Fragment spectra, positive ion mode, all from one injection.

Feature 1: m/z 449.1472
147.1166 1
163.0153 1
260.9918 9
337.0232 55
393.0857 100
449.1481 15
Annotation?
Mass differences fit C4H8 to 393.0857. Ion formula probably C19H31O8P2+. A better scan would help confirm this. Retention 2.7 min.
Chance of each structure for C19H30O8P2 [M+H]+: 32% CC(C)(C)c1ccc(OP2(=O)OCC3(COP(=O)(O)OC3)CO2)c(C(C)(C)C)c1; 68% something else

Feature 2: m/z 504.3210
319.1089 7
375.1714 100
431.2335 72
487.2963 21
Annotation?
Mass differences fit NH3 to 487.2963. Ion formula probably C29H47NO4P+. Retention 2.8 min.
Chance of each structure for C29H43O4P [M+NH4]+: 47% CC(C)(C)c1cc2c(c(C(C)(C)C)c1)OP(=O)(O)Oc1c(cc(C(C)(C)C)cc1C(C)(C)C)C2; 53% something else

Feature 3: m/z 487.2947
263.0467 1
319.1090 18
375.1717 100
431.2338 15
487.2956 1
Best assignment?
Mass differences fit C4H8 to 431.2338. [M+H]+ of C29H43O4P; best candidate, uncertain: CC(C)(C)c1cc2c(c(C(C)(C)C)c1)OP(=O)(O)Oc1c(cc(C(C)(C)C)cc1C(C)(C)C)C2. Likely class: Organic phosphoric acids and derivatives. Retention 2.8 min.
Chance of each structure for C29H43O4P [M+H]+: 54% CC(C)(C)c1cc2c(c(C(C)(C)C)c1)OP(=O)(O)Oc1c(cc(C(C)(C)C)cc1C(C)(C)C)C2; 4% CC(C)(C)c1ccc2c(C(C)(C)C)c1Cc1c(C(C)(C)C)ccc(c1C(C)(C)C)OP(=O)(O)O2; 4% COP1(=O)Oc2c(cc(C(C)(C)C)cc2C(C)(C)C)-c2cc(C(C)(C)C)cc(C(C)(C)C)c2O1; 4% CC(C)(C)c1cc2c(c(C(C)(C)C)c1)Cc1c(cc(C(C)(C)C)cc1C(C)(C)C)OP(=O)(O)O2; 34% something else

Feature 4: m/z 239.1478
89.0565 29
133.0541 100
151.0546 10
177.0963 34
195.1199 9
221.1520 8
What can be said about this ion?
Ion formula C10H23O6+; adduct and structure open. A better scan would help confirm this. Some main peaks are unassigned, so the spectrum may be mixed. Retention 2.9 min.

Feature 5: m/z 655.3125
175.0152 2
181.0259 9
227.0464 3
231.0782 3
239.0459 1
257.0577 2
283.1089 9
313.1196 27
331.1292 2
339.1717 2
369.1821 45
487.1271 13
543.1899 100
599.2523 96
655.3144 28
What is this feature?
Mass differences fit C4H8 to 599.2523. Ranked ion formulas (unconfirmed): C40H44N2NaO5+ (score 0.21, explains 100%). Retention 3.0 min.

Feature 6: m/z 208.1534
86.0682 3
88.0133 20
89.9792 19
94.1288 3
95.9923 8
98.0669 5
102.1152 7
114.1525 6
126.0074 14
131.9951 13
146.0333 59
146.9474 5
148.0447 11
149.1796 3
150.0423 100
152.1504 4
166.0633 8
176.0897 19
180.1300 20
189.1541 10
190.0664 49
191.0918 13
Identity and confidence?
Ion formula probably C9H22NO4+. A better scan would help confirm this. Some main peaks are unassigned, so the spectrum may be mixed. Retention 3.0 min.

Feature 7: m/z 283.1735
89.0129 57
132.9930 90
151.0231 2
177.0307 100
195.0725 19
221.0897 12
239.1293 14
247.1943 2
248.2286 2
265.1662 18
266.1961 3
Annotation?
Ion formula C12H27O7+; adduct and structure open. A better scan would help confirm this. Some main peaks are unassigned, so the spectrum may be mixed. Retention 3.1 min.

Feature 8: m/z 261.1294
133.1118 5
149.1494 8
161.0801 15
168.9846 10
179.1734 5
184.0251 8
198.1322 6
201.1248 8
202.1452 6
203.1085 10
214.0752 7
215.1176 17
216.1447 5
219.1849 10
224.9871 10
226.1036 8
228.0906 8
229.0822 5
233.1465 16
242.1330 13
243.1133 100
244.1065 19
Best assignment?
Ion formula C10H22NaO6+; adduct and structure open. Another ion of the same compound would help confirm this. Some main peaks are unassigned, so the spectrum may be mixed. Retention 3.2 min.

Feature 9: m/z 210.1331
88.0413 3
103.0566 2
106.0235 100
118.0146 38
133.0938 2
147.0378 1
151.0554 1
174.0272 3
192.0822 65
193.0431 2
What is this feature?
Ion formula probably C8H20NO5+. A better scan would help confirm this. Some main peaks are unassigned, so the spectrum may be mixed. Retention 3.4 min.

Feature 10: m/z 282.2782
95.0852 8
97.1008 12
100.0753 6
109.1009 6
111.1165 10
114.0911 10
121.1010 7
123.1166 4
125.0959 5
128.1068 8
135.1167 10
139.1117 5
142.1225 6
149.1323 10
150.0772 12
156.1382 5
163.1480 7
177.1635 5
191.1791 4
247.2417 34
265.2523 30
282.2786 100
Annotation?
Mass differences fit NH3 to 265.2523, H2O + NH3 to 247.2417. Tentatively the lipid FA 18:1 amide (C18H35NO, [M+H]+). Retention 3.4 min.

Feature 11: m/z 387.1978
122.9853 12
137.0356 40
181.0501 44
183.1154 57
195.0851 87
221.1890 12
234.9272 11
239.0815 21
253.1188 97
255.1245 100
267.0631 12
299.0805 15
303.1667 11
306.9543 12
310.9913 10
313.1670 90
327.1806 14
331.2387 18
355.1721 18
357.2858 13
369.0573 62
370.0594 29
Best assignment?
Mass differences fit CH4O to 355.1721. Ion formula probably C17H32NaO8+. A better scan would help confirm this. Retention 3.5 min.

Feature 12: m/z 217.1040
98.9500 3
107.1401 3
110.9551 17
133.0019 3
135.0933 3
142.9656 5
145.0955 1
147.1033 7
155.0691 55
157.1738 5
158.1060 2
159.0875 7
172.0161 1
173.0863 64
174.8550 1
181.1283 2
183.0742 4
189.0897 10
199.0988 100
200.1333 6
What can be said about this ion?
Ion formula C9H14N4NaO+; adduct and structure open. A better scan would help confirm this. Some main peaks are unassigned, so the spectrum may be mixed. Retention 3.5 min.

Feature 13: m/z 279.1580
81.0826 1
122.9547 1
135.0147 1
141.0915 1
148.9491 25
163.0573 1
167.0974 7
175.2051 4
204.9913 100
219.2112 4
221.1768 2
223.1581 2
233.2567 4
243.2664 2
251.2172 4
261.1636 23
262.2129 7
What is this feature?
Ion formula probably C16H23O4+. A better scan would help confirm this. Some main peaks are unassigned, so the spectrum may be mixed. Retention 3.6 min.

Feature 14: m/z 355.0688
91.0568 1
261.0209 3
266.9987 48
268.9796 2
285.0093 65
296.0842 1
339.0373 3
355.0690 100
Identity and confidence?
Likely siloxane background ion. Retention 3.6 min.

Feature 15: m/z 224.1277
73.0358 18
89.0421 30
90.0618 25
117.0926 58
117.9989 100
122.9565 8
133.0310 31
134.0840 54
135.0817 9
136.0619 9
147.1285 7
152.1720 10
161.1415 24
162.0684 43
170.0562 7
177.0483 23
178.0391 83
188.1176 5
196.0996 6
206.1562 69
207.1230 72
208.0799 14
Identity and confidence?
Ion formula probably C12H18NO3+. A better scan would help confirm this. Some main peaks are unassigned, so the spectrum may be mixed. Retention 3.7 min.

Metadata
Sample origin: Homo sapiens
Instrument: LTQ Orbitrap Velos
Time: 12 hours
Treatment: mock infection
Material: Calu-3 2B4 cells
Method: lipidomics, positive mode
Project: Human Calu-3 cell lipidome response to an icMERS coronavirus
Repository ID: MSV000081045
